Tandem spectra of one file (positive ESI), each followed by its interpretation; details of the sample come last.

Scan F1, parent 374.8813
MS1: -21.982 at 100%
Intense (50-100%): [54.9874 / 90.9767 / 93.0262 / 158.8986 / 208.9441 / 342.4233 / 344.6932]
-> Reads as inorganic or metal-containing ion. RT 8.6 min. Energy setting: 50.

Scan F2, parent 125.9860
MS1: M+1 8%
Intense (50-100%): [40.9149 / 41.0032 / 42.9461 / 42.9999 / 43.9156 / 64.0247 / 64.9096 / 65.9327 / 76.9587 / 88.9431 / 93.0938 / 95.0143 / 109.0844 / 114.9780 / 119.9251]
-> Reads as inorganic or metal-containing ion. RT 9.7 min. Energy setting: 50.

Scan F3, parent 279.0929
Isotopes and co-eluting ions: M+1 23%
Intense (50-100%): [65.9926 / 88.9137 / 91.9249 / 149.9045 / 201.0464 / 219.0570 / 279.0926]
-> Tentatively Triphenylphosphine oxide, O=P(c1ccccc1)(c1ccccc1)c1ccccc1 (C18H15OP, [M+H]+). Some main peaks are unassigned, so the spectrum may be mixed. RT 10.3 min. Energy setting: 50.

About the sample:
Acquired on: Thermo Orbitrap Exploris 240
Run details: run type: blank
Project: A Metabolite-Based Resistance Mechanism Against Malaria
